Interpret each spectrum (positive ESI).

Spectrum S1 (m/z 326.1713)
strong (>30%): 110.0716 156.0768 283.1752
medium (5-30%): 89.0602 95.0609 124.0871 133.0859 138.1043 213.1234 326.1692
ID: Likely formula C15H23N3O5 ([M+H]+, ion C15H24N3O5+). Class: Carboxylic acids and derivatives. (p = 0.84). Elutes at 1.2 min.
Peak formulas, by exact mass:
89.0602 C4H9O2+
95.0609 C5H7N2+
110.0716 C5H8N3+
124.0871 C6H10N3+
133.0859 C6H13O3+ loss of C9H11N3O2
156.0768 C6H10N3O2+ loss of C9H14O3
213.1234 C10H17N2O3+ loss of C5H7NO2
326.1692 C15H24N3O5+ (precursor)
Structure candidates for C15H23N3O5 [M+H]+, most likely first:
13% O=C(O)CCCCCCCC(=O)NC(Cc1cnc[nH]1)C(=O)O (in silico)
87% not listed

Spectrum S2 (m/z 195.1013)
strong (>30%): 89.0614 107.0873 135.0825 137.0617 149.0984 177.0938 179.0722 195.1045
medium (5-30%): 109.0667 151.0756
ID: Unassigned. Elutes at 1.3 min.

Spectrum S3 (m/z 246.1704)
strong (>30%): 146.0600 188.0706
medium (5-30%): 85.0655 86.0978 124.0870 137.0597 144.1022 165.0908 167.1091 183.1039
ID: Ion formula probably C12H24NO4+. Some main peaks are unassigned, so the spectrum may be mixed. Elutes at 1.3 min.

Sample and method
Listed for the study as a whole: Homo sapiens, environmental samples
Instrument: Orbitrap (Q-Exactive)
Preparation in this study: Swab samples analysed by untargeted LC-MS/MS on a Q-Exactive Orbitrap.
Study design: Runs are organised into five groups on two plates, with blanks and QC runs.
Material: swab
